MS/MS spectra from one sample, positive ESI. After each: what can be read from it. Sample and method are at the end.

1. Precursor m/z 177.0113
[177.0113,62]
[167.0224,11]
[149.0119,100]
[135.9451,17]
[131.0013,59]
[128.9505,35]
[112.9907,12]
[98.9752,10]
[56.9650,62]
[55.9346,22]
Best ion formula, uncertain: C8H5N2OS+. May be an in-source fragment. Some main peaks are unassigned, so the spectrum may be mixed. RT 119 s.

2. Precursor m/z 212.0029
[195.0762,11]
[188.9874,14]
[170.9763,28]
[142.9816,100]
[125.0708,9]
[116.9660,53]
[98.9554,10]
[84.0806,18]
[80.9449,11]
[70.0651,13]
Formula: undetermined. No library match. RT 119 s.

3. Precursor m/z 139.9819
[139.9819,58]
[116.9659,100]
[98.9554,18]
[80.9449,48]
Likely inorganic or metal-containing ion. RT 119 s.

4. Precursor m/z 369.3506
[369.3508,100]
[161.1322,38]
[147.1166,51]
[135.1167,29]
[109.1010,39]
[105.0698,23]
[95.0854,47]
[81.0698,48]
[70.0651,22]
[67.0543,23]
Low-mass fragments fit 161.1322 C12H17+, 147.1166 C11H15+, 135.1167 C10H15+, 109.1010 C8H13+, 105.0698 C8H9+, 95.0854 C7H11+, 81.0698 C6H9+, 70.0651 C4H8N+, 67.0543 C5H7+. Formula: undetermined. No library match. RT 120 s.

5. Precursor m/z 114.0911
[114.0911,100] = precursor
[97.0647,3] = C6H9O+ loss of NH3
[96.0806,8] = C6H10N+ loss of H2O
[90.9475,3]
[86.0711,7]
[79.0541,11] = C6H7+ loss of H2O + NH3
[72.9370,14]
[72.0443,2] = C3H6NO+ loss of C3H6
[69.0699,9] = C5H9+ loss of CH3NO
[68.0495,5] = C4H6N+ loss of C2H6O
[M+H]+ of C6H11NO; best candidate, uncertain: Caprolactam, OC1=NCCCCC1. RT 120 s.
Structure candidates, most likely first: Caprolactam, OC1=NCCCCC1 as [M+H]+ (53%); Aminocaproic acid, NCCCCCC(=O)O as [M+H-H2O]+ (4%); other (43%)

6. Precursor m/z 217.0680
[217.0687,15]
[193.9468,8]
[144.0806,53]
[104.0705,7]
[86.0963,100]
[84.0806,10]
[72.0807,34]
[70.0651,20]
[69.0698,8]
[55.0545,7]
Low-mass fragments fit 144.0806 C10H10N+, 70.0651 C4H8N+, 55.0545 C4H7+. Formula: undetermined. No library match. RT 121 s.

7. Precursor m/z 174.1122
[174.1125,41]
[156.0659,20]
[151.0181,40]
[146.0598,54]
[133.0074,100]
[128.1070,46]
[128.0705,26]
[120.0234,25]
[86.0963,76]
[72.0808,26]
Likely formula C8H15NO3 ([M+H]+, ion C8H16NO3+). RT 121 s.

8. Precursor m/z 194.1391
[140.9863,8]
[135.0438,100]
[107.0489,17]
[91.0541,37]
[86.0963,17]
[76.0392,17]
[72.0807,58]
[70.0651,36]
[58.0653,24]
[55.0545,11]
Low-mass fragments fit 86.0963 C5H12N+, 76.0392 C2H6NO2+, 72.0807 C4H10N+, 58.0653 C3H8N+. Formula: undetermined. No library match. RT 121 s.

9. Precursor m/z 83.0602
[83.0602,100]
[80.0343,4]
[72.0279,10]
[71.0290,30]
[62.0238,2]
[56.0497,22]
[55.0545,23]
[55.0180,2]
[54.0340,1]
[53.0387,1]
Likely formula C4H6N2 ([M+H]+, ion C4H7N2+). RT 123 s.

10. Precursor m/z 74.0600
[74.0599,100] = precursor
[57.0337,29] = C3H5O+ loss of NH3
[56.0497,83] = C3H6N+ loss of H2O
Likely formula C3H7NO ([M+H]+, ion C3H8NO+). This scan alone may not settle the call. RT 127 s.
Structure candidates for C3H7NO [M+H]+, most likely first: Aminoacetone, CC(=O)CN (46%); other (54%)

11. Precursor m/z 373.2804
[373.2799,34] = precursor
[242.1857,6] = C12H24N3O2+
[197.1645,5] = C11H21N2O+
[129.1019,63] = C6H13N2O+
[120.0804,4] = C8H10N+
[86.0962,34] = C5H12N+
[84.0806,100] = C5H10N+
[84.0443,6] = C4H6NO+
[72.0807,11] = C4H10N+
[70.0651,17] = C4H8N+
Tentatively Lys-Ile-Leu, CCC(C)C(NC(=O)C(N)CCCCN)C(=O)NC(CC(C)C)C(=O)O or a related isomer (C18H36N4O4, [M+H]+). Class: Polypeptides. RT 130 s.

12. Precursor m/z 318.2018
[219.1335,16] = C9H19N2O4+ loss of C5H9NO
[187.1074,47] = C8H15N2O3+
[173.1281,25] = C8H17N2O2+
[159.1124,100] = C7H15N2O2+
[132.1017,15] = C6H14NO2+
[114.0911,17] = C6H12NO+
[87.0551,16] = C3H7N2O+
[86.0962,56] = C5H12N+
[72.0807,99] = C4H10N+
[60.0445,29] = C2H6NO+
Tentatively Ser-Val-Leu, CC(C)CC(NC(=O)C(NC(=O)C(N)CO)C(C)C)C(=O)O or a related isomer (C14H27N3O5, [M+H]+). Class: Carboxylic acids and derivatives. RT 132 s.
Structure candidates for C14H27N3O5 [M+H]+, most likely first: Ser-Val-Ile, CCC(C)C(NC(=O)C(NC(=O)C(N)CO)C(C)C)C(=O)O (20%); Ser-Val-Leu, CC(C)CC(NC(=O)C(NC(=O)C(N)CO)C(C)C)C(=O)O (15%); Ser-Leu-Val, CC(C)CC(NC(=O)C(N)CO)C(=O)NC(C(=O)O)C(C)C (7%); other (58%)

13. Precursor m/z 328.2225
[328.2224,12] = precursor
[229.1542,9] = C11H21N2O3+ loss of C5H9NO
[215.1387,6] = C10H19N2O3+
[211.1437,6] = C11H19N2O2+
[197.1281,13] = C10H17N2O2+
[183.1489,8] = C10H19N2O+
[169.1332,17] = C9H17N2O+
[86.0962,12] = C5H12N+
[72.0807,14] = C4H10N+
[70.0651,100] = C4H8N+
Tentatively Diprotin B, CC(C)CC(NC(=O)C1CCCN1C(=O)C(N)C(C)C)C(=O)O or a related isomer (C16H29N3O4, [M+H]+). Class: Carboxylic acids and derivatives. RT 134 s.
Structure candidates for C16H29N3O4 [M+H]+, most likely first: Diprotin B, CC(C)CC(NC(=O)C1CCCN1C(=O)C(N)C(C)C)C(=O)O (30%); CCC(C)C(NC(=O)C1CCCN1C(=O)C(N)C(C)C)C(=O)O (11%); other (59%)

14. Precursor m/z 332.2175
[233.1491,32] = C10H21N2O4+ loss of C5H9NO
[201.1230,50] = C9H17N2O3+
[173.1281,34] = C8H17N2O2+
[132.1016,13] = C6H14NO2+
[128.1067,22] = C7H14NO+
[86.0962,23] = C5H12N+
[74.0599,47] = C3H8NO+
[72.0807,100] = C4H10N+
[56.0497,5] = C3H6N+
[55.0544,9] = C4H7+
Likely formula C15H29N3O5 ([M+H]+, ion C15H30N3O5+). Class: Polypeptides. RT 134 s.
Structure candidates for C15H29N3O5 [M+H]+, most likely first: Leu-Thr-Val, CC(C)CC(N)C(=O)NC(C(=O)NC(C(=O)O)C(C)C)C(C)O (7%); Val-Thr-Leu, CC(C)CC(NC(=O)C(NC(=O)C(N)C(C)C)C(C)O)C(=O)O (7%); other (86%)

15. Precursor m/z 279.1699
[279.1695,9] = precursor
[166.0858,5] = C9H12NO2+
[120.0804,54] = C8H10N+
[86.0962,100] = C5H12N+
[69.0698,10] = C5H9+
Tentatively H-Leu-Phe-OH, CC(C)CC(N)C(=O)NC(Cc1ccccc1)C(=O)O or a related isomer (C15H22N2O3, [M+H]+). Class: Carboxylic acids and derivatives. RT 135 s.
Structure candidates for C15H22N2O3 [M+H]+, most likely first: H-Leu-Phe-OH, CC(C)CC(N)C(=O)NC(Cc1ccccc1)C(=O)O (53%); H-Ile-Phe, CCC(C)C(N)C(=O)NC(Cc1ccccc1)C(=O)O (6%); other (41%)

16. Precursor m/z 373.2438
[355.2325,27] = C17H31N4O4+ loss of H2O
[197.1280,26] = C10H17N2O2+
[196.1440,37] = C10H18N3O+
[132.1016,45] = C6H14NO2+
[129.0655,25] = C5H9N2O2+
[86.0962,100] = C5H12N+
[84.0806,21] = C5H10N+
[84.0442,43] = C4H6NO+
[83.0602,31] = C4H7N2+
[70.0650,19] = C4H8N+
Tentatively Gln-Leu-Ile, CCC(C)C(NC(=O)C(CC(C)C)NC(=O)C(N)CCC(N)=O)C(=O)O or a related isomer (C17H32N4O5, [M+H]+). RT 136 s.
Structure candidates for C17H32N4O5 [M+H]+, most likely first: Gln-Ile-Leu, CCC(C)C(NC(=O)C(N)CCC(N)=O)C(=O)NC(CC(C)C)C(=O)O (8%); Gln-Leu-Ile, CCC(C)C(NC(=O)C(CC(C)C)NC(=O)C(N)CCC(N)=O)C(=O)O (5%); Gln-Leu-Leu, CC(C)CC(NC(=O)C(CC(C)C)NC(=O)C(N)CCC(N)=O)C(=O)O (5%); other (82%)

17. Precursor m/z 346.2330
[215.1385,47] = C10H19N2O3+
[187.1436,100] = C9H19N2O2+
[142.1223,13] = C8H16NO+
[101.0707,19] = C4H9N2O+
[86.0962,96] = C5H12N+
[84.0442,10] = C4H6NO+
[74.0599,33] = C3H8NO+
[72.0807,16] = C4H10N+
[70.0650,15] = C4H8N+
[56.0497,10] = C3H6N+
Tentatively Thr-Leu-Ile, CCC(C)C(NC(=O)C(CC(C)C)NC(=O)C(N)C(C)O)C(=O)O or a related isomer (C16H31N3O5, [M+H]+). Class: Polypeptides. RT 137 s.
Structure candidates for C16H31N3O5 [M+H]+, most likely first: Thr-Ile-Ile, CCC(C)C(NC(=O)C(NC(=O)C(N)C(C)O)C(C)CC)C(=O)O (13%); Thr-Ile-Leu, CCC(C)C(NC(=O)C(N)C(C)O)C(=O)NC(CC(C)C)C(=O)O (7%); Thr-Leu-Ile, CCC(C)C(NC(=O)C(CC(C)C)NC(=O)C(N)C(C)O)C(=O)O (5%); other (75%)

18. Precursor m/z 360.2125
[229.1178,31] = C10H17N2O4+
[201.1230,71] = C9H17N2O3+
[183.1124,8] = C9H15N2O2+
[156.1016,10] = C8H14NO2+
[141.1019,8] = C7H13N2O+
[132.1016,11] = C6H14NO2+
[88.0391,9] = C3H6NO2+
[86.0962,100] = C5H12N+
[72.0807,26] = C4H10N+
[70.0650,24] = C4H8N+
Tentatively Leu-Asp-Ile, CCC(C)C(NC(=O)C(CC(=O)O)NC(=O)C(N)CC(C)C)C(=O)O or a related isomer (C16H29N3O6, [M+H]+). RT 138 s.
Structure candidates for C16H29N3O6 [M+H]+, most likely first: Ile-Asp-Ile, CCC(C)C(N)C(=O)NC(CC(=O)O)C(=O)NC(C(=O)O)C(C)CC (13%); Leu-Asp-Ile, CCC(C)C(NC(=O)C(CC(=O)O)NC(=O)C(N)CC(C)C)C(=O)O (8%); Ile-Asp-Leu, CCC(C)C(N)C(=O)NC(CC(=O)O)C(=O)NC(CC(C)C)C(=O)O (6%); Leu-Asp-Leu, CC(C)CC(N)C(=O)NC(CC(=O)O)C(=O)NC(CC(C)C)C(=O)O (6%); other (67%)

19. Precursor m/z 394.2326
[235.1440,15] = C13H19N2O2+
[229.0996,16]
[201.1231,21] = C9H17N2O3+
[201.1051,22]
[153.1018,26] = C8H13N2O+
[136.0754,38] = C8H10NO+
[120.0805,64] = C8H10N+
[86.0962,63] = C5H12N+
[72.0806,32] = C4H10N+
[70.0650,100] = C4H8N+
Tentatively Tyr-Val-Ile, CCC(C)C(NC(=O)C(NC(=O)C(N)Cc1ccc(O)cc1)C(C)C)C(=O)O or a related isomer (C20H31N3O5, [M+H]+). RT 139 s.
Structure candidates for C20H31N3O5 [M+H]+, most likely first: Tyr-Val-Ile, CCC(C)C(NC(=O)C(NC(=O)C(N)Cc1ccc(O)cc1)C(C)C)C(=O)O (20%); Tyr-Val-Leu, CC(C)CC(NC(=O)C(NC(=O)C(N)Cc1ccc(O)cc1)C(C)C)C(=O)O (4%); other (76%)

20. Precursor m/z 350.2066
[233.1644,5] = C14H21N2O+
[219.1124,12] = C12H15N2O2+
[191.1175,25] = C11H15N2O+
[185.1281,16] = C9H17N2O2+
[166.0859,10] = C9H12NO2+
[157.1332,32] = C8H17N2O+
[120.0805,100] = C8H10N+
[86.0962,75] = C5H12N+
[72.0807,4] = C4H10N+
[70.0650,10] = C4H8N+
Tentatively Ala-Phe-Ile, CCC(C)C(NC(=O)C(Cc1ccccc1)NC(=O)C(C)N)C(=O)O or a related isomer (C18H27N3O4, [M+H]+). RT 140 s.
Structure candidates for C18H27N3O4 [M+H]+, most likely first: Ala-Phe-Leu, CC(C)CC(NC(=O)C(Cc1ccccc1)NC(=O)C(C)N)C(=O)O (16%); Ala-Phe-Ile, CCC(C)C(NC(=O)C(Cc1ccccc1)NC(=O)C(C)N)C(=O)O (12%); other (72%)

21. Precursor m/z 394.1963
[263.1019,13] = C13H15N2O4+
[235.1073,41] = C12H15N2O3+
[229.1185,13] = C10H17N2O4+
[201.1229,48] = C9H17N2O3+
[136.0755,14] = C8H10NO+
[130.0649,13] = C9H8N+
[120.0805,100] = C8H10N+
[86.0962,58] = C5H12N+
[72.0807,20] = C4H10N+
[70.0651,36] = C4H8N+
Likely formula C19H27N3O6 ([M+H]+, ion C19H28N3O6+). Class: Polypeptides. RT 141 s.
Structure candidates for C19H27N3O6 [M+H]+, most likely first: Asp-Phe-Ile, CCC(C)C(NC(=O)C(Cc1ccccc1)NC(=O)C(N)CC(=O)O)C(=O)O (17%); Asp-Ile-Phe, CCC(C)C(NC(=O)C(N)CC(=O)O)C(=O)NC(Cc1ccccc1)C(=O)O (4%); other (79%)

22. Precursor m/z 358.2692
[245.1855,5] = C12H25N2O3+
[227.1749,21] = C12H23N2O2+
[199.1801,32] = C11H23N2O+
[86.0962,100] = C5H12N+
[70.0651,3]
[69.0698,4] = C5H9+
Likely formula C18H35N3O4 ([M+H]+, ion C18H36N3O4+). RT 143 s.
Structure candidates for C18H35N3O4 [M+H]+, most likely first: Leu-leu-leu, CC(C)CC(N)C(=O)NC(CC(C)C)C(=O)NC(CC(C)C)C(=O)O (15%); Ile-Ile-Ile, CCC(C)C(N)C(=O)NC(C(=O)NC(C(=O)O)C(C)CC)C(C)CC (4%); other (81%)

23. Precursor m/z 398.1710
[398.1689,100] = precursor
[327.1341,23] = C13H24N2NaO4S+ loss of C3H5NO
[281.1288,10] = C12H22N2NaO2S+
[214.0504,21] = C7H13NNaO3S+
[170.0597,4]
[120.0805,5] = C8H10N+
[86.0962,13] = C5H12N+
[84.0442,3] = C4H6NO+
[72.0807,5] = C4H10N+
[70.0651,13] = C4H8N+
Best ion formula, uncertain: C16H29N3NaO5S+. RT 143 s.

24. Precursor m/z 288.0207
[288.0197,72] = precursor
[159.0099,11] = C6H7O3S+
[157.0146,100]
[156.0110,84] = C6H6NO2S+
[109.0475,70]
[108.0441,67] = C6H6NO+
[93.0526,32]
[92.0492,30] = C6H6N+
[68.0495,16] = C4H6N+
[65.0386,12] = C5H5+
[M+H]+ of C10H10ClN3O3S; best candidate, uncertain: Cc1onc(NS(=O)(=O)c2ccc(N)cc2)c1Cl. This scan alone may not settle the call. RT 143 s.
Structure candidates for C10H10ClN3O3S [M+H]+, most likely first: Cc1onc(NS(=O)(=O)c2ccc(N)cc2)c1Cl (51%); other (49%)

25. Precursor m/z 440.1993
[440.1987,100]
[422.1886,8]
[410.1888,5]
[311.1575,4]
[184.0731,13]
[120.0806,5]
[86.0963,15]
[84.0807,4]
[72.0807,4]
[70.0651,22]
Neutral losses: H2O to 422.1886, CH2O to 410.1888, C5H7NO3 to 311.1575. Low-mass fragments fit 120.0806 C8H10N+, 86.0963 C5H12N+, 84.0807 C5H10N+, 72.0807 C4H10N+, 70.0651 C4H8N+. Formula: undetermined. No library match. RT 144 s.

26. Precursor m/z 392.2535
[261.1592,20] = C15H21N2O2+
[233.1643,51] = C14H21N2O+
[227.1748,4]
[199.1801,6] = C11H23N2O+
[149.0230,6] = C8H5O3+
[120.0805,100] = C8H10N+
[86.0962,100] = C5H12N+
[70.0650,4]
[69.0698,6] = C5H9+
Tentatively Leu-Phe-Ile, CCC(C)C(NC(=O)C(Cc1ccccc1)NC(=O)C(N)CC(C)C)C(=O)O or a related isomer (C21H33N3O4, [M+H]+). Class: Polypeptides. RT 144 s.
Structure candidates for C21H33N3O4 [M+H]+, most likely first: Ile-Phe-Ile, CCC(C)C(N)C(=O)NC(Cc1ccccc1)C(=O)NC(C(=O)O)C(C)CC (9%); Leu-Phe-Ile, CCC(C)C(NC(=O)C(Cc1ccccc1)NC(=O)C(N)CC(C)C)C(=O)O (7%); Leu-Phe-Leu, CC(C)CC(N)C(=O)NC(Cc1ccccc1)C(=O)NC(CC(C)C)C(=O)O (5%); Ile-Phe-Leu, CCC(C)C(N)C(=O)NC(Cc1ccccc1)C(=O)NC(CC(C)C)C(=O)O (3%); other (76%)

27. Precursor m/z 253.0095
[253.0095,53] = precursor
[235.9829,10] = C10H6NO2S2+ loss of NH3
[225.0146,11] = C9H9N2OS2+ loss of CO
[207.9882,14] = C9H6NOS2+ loss of CH3NO
[177.0114,100] = C8H5N2OS+ loss of C2H4OS
[164.0161,5] = C8H6NOS+ loss of C2H3NOS
[58.9951,4] = C2H3S+
[M+H]+ of C10H8N2O2S2; best candidate, uncertain: Oc1ccc2nc(C3=NC(O)CS3)sc2c1. Class: Benzothiazoles. RT 145 s.
Structure candidates for C10H8N2O2S2 [M+H]+, most likely first: Oc1ccc2nc(C3=NC(O)CS3)sc2c1 (62%); Oc1cccc2sc(C3=NC(O)CS3)nc12 (in silico) (3%); other (35%)

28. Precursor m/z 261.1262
[261.1262,100] = precursor
[244.0996,43] = C11H18NO3S+ loss of NH3
[158.1170,42] = C8H16NO2+
[158.0994,79] = C8H16NS+
[141.0729,17] = C8H13S+
[120.0805,18] = C8H10N+
[116.0525,19] = C5H10NS+
[116.0162,26] = C4H6NOS+
[100.1118,38] = C6H14N+
[81.0697,20] = C6H9+
Tentatively 2-[(2-pentyl-1,3-thiazolidine-4-carbonyl)amino]acetic acid, CCCCCC1NC(C(=O)NCC(=O)O)CS1 or a related isomer (C11H20N2O3S, [M+H]+). Class: Carboxylic acids and derivatives. RT 145 s.
Structure candidates for C11H20N2O3S [M+H]+, most likely first: 2-[(2-pentyl-1,3-thiazolidine-4-carbonyl)amino]acetic acid, CCCCCC1NC(C(=O)NCC(=O)O)CS1 (65%); other (35%)

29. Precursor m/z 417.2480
[286.1550,43] = C16H20N3O2+
[258.1598,74] = C15H20N3O+
[170.0596,32] = C11H8NO+
[167.0699,49] = C9H11O3+
[159.0914,79] = C10H11N2+
[132.0805,31] = C9H10N+
[130.0649,41] = C9H8N+
[86.0963,100] = C5H12N+
[72.0807,58] = C4H10N+
[70.0651,38] = C4H8N+
Tentatively CCC(C)C(NC(=O)C(NC(=O)C(N)Cc1c[nH]c2ccccc12)C(C)C)C(=O)O or a related isomer (C22H32N4O4, [M+H]+). RT 146 s.
Structure candidates for C22H32N4O4 [M+H]+, most likely first: CCC(C)C(NC(=O)C(NC(=O)C(N)Cc1c[nH]c2ccccc12)C(C)C)C(=O)O (37%); CC(C)CC(NC(=O)C(NC(=O)C(N)Cc1c[nH]c2ccccc12)C(C)C)C(=O)O (17%); other (46%)

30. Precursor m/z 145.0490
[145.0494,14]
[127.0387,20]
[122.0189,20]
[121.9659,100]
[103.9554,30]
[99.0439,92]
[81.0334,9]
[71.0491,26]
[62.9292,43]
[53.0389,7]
The ion is C6H9O4+. Some main peaks are unassigned, so the spectrum may be mixed. RT 147 s.

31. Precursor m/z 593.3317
[593.3317,46] = precursor
[468.2480,11] = C26H34N3O5+
[344.1719,100] = C19H24N2O4+•
[343.1642,52] = C19H23N2O4+
[285.1591,44] = C17H21N2O2+
[271.1434,11] = C16H19N2O2+
[225.1380,13] = C15H17N2+
[211.1224,15] = C14H15N2+
[164.0701,13] = C9H10NO2+
[136.0754,13] = C8H10NO+
Likely formula C33H44N4O6 ([M+H]+, ion C33H45N4O6+). Class: Tetrapyrroles and derivatives. RT 147 s.
Structure candidates for C33H44N4O6 [M+H]+, most likely first: CCC1=C(C)C(CC2=NC(=Cc3[nH]c(CC4NC(=O)C(C)C4CC)c(C)c3CCC(=O)O)C(CCC(=O)O)=C2C)NC1=O (in silico) (17%); other (83%)

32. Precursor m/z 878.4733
[618.3225,37] = C29H44N7O8+
[217.1331,21] = C13H17N2O+
[129.1020,16] = C6H13N2O+
[120.0805,56] = C8H10N+
[110.0710,13] = C5H8N3+
[86.0962,30] = C5H12N+
[84.0806,33] = C5H10N+
[84.0442,22] = C4H6NO+
[72.0807,10] = C4H10N+
[70.0651,100] = C4H8N+
Likely formula C44H63N9O10 ([M+H]+, ion C44H64N9O10+). This scan alone may not settle the call. RT 148 s.

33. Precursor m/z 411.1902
[411.1902,8] = precursor
[265.1539,24] = C14H21N2O3+
[235.1435,30] = C13H19N2O2+
[177.0541,100] = C10H9O3+ feruloyl acylium
[149.0593,7] = C9H9O2+
[147.0436,56] = C9H7O2+ coumaroyl acylium
[145.0280,58] = C9H5O2+
[119.0488,12] = C8H7O+
[117.0331,21] = C8H5O+
[72.0806,6] = C4H10N+
Likely COc1cc(C=CC(=O)NCCCCNC(=O)C=Cc2ccc(O)cc2)ccc1O (C23H26N2O5, [M+H]+). Class: Cinnamic acids and derivatives. RT 149 s.
Structure candidates for C23H26N2O5 [M+H]+, most likely first: COc1cc(C=CC(=O)NCCCCNC(=O)C=Cc2ccc(O)cc2)ccc1O (73%); Coumaroyl feruloylputrescine, COc1cc(C=CC(=O)N(CCCCN)C(=O)C=Cc2ccc(O)cc2)ccc1O (4%); other (23%)

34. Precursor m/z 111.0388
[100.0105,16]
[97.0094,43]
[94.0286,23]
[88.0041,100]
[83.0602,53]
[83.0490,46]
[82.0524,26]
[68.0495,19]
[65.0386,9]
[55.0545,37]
Formula: undetermined. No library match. RT 149 s.

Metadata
Organism: Mus musculus
Acquired on: Q Exactive
Preparation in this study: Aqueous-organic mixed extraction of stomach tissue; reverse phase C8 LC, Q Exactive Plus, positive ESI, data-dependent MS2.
Time: 89 days
Method: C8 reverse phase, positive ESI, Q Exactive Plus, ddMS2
Health: uninfected
Material: stomach tissue
Stomach position: right
Dataset: Mice GIMap Stomach Positive
